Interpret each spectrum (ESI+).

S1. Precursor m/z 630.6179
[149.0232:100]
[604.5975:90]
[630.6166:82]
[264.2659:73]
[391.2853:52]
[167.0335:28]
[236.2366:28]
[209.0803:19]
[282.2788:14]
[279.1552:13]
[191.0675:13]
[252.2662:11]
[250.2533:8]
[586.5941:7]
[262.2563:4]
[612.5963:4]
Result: Ion formula probably C42H80NO2+. This scan alone may not settle the call. Much of the strong signal is not assigned to this ion. Observed at 8.5 min.

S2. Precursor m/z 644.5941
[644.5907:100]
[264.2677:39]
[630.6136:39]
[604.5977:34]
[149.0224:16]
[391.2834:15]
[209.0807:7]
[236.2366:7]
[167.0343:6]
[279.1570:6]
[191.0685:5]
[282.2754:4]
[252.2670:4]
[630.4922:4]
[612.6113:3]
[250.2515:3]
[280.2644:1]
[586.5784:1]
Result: C40H79NNaO3+; most likely C40H79NO3 as [M+Na]+. No structure assigned. Observed at 8.5 min.

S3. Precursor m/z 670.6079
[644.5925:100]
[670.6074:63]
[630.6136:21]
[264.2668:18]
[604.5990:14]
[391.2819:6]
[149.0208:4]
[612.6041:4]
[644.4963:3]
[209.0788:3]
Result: A weak lead: Cer 42:2;O2, C42H81NO3, [M+Na]+. Another ion of the same compound would help confirm this. Estimated probability 0.51. Observed at 8.5 min.

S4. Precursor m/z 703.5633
[369.3513:100] (C27H45+)
[703.5623:99] (precursor)
[698.6033:46]
[663.5685:10]
[670.6091:8]
[335.2186:7]
[644.5909:6]
[295.2271:5] (C18H31O3+)
[161.1322:3]
Result: Ion formula probably C45H76NaO4+. Estimated probability 0.57. Observed at 8.5 min.

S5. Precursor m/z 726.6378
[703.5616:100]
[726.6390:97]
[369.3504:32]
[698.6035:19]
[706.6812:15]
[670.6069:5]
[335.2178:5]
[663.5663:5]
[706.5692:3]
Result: Ion formula probably C47H84NO4+. This scan alone may not settle the call. Observed at 8.5 min.

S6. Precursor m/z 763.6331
[369.3517:100] (C27H45+)
[722.6027:31] (C47H80NO4+ (C2H3N lost))
[737.6122:18] (C47H81N2O4+ (C2H2 lost))
[59.0627:14]
[383.3281:13]
[687.5579:10] (C46H73NO3+•)
[184.0730:10]
[319.2260:8] (C20H31O3+)
[722.5193:4]
[243.2108:3]
[301.2137:3]
Result: Ion formula probably C49H83N2O4+. Another ion of the same compound would help confirm this. Estimated probability 0.85. Observed at 8.6 min.

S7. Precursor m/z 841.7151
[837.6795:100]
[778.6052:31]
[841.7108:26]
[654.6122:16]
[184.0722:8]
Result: Ion formula probably C49H98N2O6P+. Much of the strong signal is not assigned to this ion. Observed at 8.6 min.

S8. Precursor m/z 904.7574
[904.7545:100] (precursor)
[837.6785:90]
[841.7117:71] (C53H95NO6+•)
[778.6054:27]
[869.7163:25] (C55H97O7+ (H2O + NH3 lost))
[613.4806:18]
[575.4990:16] (C37H67O4+)
[184.0728:13] (C9H12O4+•)
[654.6116:11]
[745.5956:10] (C46H81O7+ (C9H21NO lost))
[589.4792:8] (C37H65O5+)
[851.7092:6] (C55H95O6+ (2 H2O + NH3 lost))
[587.4645:3]
Result: Ion formula C55H102NO8+; adduct and structure open. Likely class: Glycerolipids. Estimated probability 0.91. Observed at 8.6 min.

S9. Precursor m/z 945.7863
[904.7520:100] (C55H102NO8+ (C2H3N lost))
[945.7816:76] (precursor)
[837.6789:32]
[841.7087:27] (C53H95NO6+•)
[869.7186:21] (C55H97O7+ (C2H8N2O lost))
[575.5019:15]
[613.4802:15]
[745.5956:10] (C46H81O7+)
[778.6069:10]
[589.4772:9]
[851.7065:6]
[59.0630:4]
[654.6135:4]
[904.6381:3]
[615.4991:3]
[184.0723:3]
Result: Ion formula probably C57H105N2O8+. Another ion of the same compound would help confirm this. Estimated probability 0.87. Observed at 8.6 min.

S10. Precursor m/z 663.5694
[369.3508:100] (C27H45+)
[645.6349:71]
[663.5671:44] (precursor)
[278.2834:22]
[279.2868:16]
[295.2255:10] (C18H31O3+)
[627.6215:8]
[551.3245:5]
[607.3931:5]
[161.1317:5] (C12H17+)
[495.2652:5]
[277.2152:4]
[147.1165:4]
Result: C45H75O3+; most likely C45H74O3 as [M+H]+. No structure assigned. Estimated probability 0.96. Observed at 8.6 min.

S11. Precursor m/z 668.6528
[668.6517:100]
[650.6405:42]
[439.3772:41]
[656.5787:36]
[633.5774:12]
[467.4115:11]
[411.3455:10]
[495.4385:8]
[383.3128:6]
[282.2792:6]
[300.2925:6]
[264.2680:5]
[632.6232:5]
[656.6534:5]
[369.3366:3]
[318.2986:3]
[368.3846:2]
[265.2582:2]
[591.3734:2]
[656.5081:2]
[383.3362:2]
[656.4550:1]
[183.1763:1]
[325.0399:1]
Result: C42H86NO4+; most likely C42H85NO4 as [M+H]+. No structure assigned. Observed at 8.7 min.

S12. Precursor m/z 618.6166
[618.6153:100] (precursor)
[264.2682:49] (C18H34N+)
[250.2559:17]
[252.2703:8]
[133.0970:6]
[282.2914:3]
[268.2592:3]
Result: Ion formula probably C41H80NO2+. This scan alone may not settle the call. Estimated probability 0.84. Observed at 8.8 min.

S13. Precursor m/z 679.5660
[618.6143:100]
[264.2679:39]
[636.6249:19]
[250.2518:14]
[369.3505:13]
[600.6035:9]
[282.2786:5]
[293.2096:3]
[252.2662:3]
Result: Ion formula C45H75O4+; adduct and structure open. This scan alone may not settle the call. Much of the strong signal is not assigned to this ion. Observed at 8.8 min.

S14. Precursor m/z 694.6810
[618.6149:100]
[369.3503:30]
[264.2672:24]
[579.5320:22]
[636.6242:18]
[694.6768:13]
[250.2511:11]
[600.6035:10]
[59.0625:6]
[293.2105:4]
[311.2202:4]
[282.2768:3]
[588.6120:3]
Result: Likely inorganic or metal-containing ion. This scan alone may not settle the call. Estimated probability 0.78. Observed at 8.8 min.

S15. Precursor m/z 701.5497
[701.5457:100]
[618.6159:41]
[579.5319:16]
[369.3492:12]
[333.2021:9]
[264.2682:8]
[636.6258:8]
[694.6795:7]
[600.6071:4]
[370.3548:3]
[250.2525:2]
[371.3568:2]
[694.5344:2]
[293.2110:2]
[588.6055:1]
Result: Ion formula probably C45H74NaO4+. Another ion of the same compound would help confirm this. Observed at 8.8 min.

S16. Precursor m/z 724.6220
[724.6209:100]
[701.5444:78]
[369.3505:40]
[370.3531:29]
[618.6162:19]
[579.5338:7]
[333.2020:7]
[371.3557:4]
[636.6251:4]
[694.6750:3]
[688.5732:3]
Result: Ion formula probably C47H82NO4+. Observed at 8.8 min.

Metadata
Organism or sample type: Homo sapiens
Sample: material: plasma
Title: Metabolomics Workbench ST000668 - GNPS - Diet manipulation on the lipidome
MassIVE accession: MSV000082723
